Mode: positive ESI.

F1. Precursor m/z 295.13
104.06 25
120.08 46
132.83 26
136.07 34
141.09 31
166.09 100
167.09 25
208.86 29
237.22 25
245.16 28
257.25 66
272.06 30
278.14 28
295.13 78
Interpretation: Tentative composition C14H19N2O5+. A better scan would help confirm this. RT = 132 s

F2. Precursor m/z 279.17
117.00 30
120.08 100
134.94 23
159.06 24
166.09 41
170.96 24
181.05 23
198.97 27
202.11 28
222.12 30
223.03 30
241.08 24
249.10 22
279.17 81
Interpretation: Tentative composition C15H23N2O3+. A better scan would help confirm this. RT = 162 s

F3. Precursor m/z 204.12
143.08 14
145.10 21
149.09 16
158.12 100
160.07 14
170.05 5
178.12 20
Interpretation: Tentative composition C9H18NO4+. Class: Carboxylic acids and derivatives. Estimated probability 0.74. RT = 168 s

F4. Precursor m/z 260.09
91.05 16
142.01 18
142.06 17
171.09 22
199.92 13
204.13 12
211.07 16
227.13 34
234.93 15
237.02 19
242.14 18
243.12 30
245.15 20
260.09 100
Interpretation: Tentative composition C12H15NNaO4+. This ion alone may not settle the call. RT = 180 s

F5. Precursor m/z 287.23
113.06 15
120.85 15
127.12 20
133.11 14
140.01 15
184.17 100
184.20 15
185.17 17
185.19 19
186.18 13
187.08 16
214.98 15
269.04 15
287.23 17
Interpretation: Tentative composition C15H31N2O3+. A better scan would help confirm this. RT = 202 s

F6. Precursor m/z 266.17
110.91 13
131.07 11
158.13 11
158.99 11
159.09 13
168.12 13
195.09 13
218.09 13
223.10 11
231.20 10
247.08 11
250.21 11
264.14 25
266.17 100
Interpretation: Tentative composition C13H25NNaO3+. This ion alone may not settle the call. RT = 252 s

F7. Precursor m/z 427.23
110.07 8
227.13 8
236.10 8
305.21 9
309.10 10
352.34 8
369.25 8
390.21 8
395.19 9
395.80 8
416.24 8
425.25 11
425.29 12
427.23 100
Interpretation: Tentative composition C21H34F2NaO5+. This ion alone may not settle the call. RT = 256 s

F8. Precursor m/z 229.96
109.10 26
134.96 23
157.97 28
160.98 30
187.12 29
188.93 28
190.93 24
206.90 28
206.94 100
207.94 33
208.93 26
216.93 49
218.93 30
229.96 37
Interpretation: Reads as inorganic or metal-containing ion. Estimated probability 0.65. RT = 268 s

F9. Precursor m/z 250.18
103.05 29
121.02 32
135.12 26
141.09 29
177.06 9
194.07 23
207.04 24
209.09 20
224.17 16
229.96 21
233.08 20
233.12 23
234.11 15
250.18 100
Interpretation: Tentative composition C13H25NNaO2+. This ion alone may not settle the call. RT = 270 s

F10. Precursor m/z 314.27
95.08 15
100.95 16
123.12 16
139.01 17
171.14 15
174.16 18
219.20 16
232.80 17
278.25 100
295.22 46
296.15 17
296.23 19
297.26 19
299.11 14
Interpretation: Tentative composition C18H36NO3+. RT = 282 s

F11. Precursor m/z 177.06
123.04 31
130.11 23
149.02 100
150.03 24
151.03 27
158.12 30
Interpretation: Tentatively Monoethyl phthalate, CCOC(=O)c1ccccc1C(=O)O (C10H10O4, [M+H-H2O]+). A better scan would help confirm this. Estimated probability 0.52. RT = 292 s.
Ranked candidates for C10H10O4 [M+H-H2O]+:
  0.52 Monoethyl phthalate, CCOC(=O)c1ccccc1C(=O)O
  0.48 not listed

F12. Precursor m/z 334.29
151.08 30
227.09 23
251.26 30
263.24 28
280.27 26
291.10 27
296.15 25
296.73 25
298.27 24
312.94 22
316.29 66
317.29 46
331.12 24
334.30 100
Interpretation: Tentative composition C18H40NO4+. RT = 302 s

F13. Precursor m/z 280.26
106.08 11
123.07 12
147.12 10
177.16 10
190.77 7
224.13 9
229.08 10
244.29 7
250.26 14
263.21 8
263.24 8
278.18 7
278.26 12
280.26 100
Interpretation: Tentative composition C18H34NO+. This ion alone may not settle the call. RT = 302 s

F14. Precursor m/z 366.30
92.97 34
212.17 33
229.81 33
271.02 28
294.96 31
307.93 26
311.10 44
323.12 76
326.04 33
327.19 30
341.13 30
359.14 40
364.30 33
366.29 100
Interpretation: Tentative composition C20H41NNaO3+. This ion alone may not settle the call. RT = 333 s

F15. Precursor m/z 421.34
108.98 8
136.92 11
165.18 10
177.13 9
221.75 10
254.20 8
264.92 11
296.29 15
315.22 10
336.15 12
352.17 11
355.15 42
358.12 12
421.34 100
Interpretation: The ion is C23H46N2NaO3+. This ion alone may not settle the call. RT = 358 s

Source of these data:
Species: Homo sapiens
Acquired on: maXis
Preparation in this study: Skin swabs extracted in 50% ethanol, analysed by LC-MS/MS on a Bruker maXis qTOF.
Time: day 7
Material: facial skin swab
Dataset: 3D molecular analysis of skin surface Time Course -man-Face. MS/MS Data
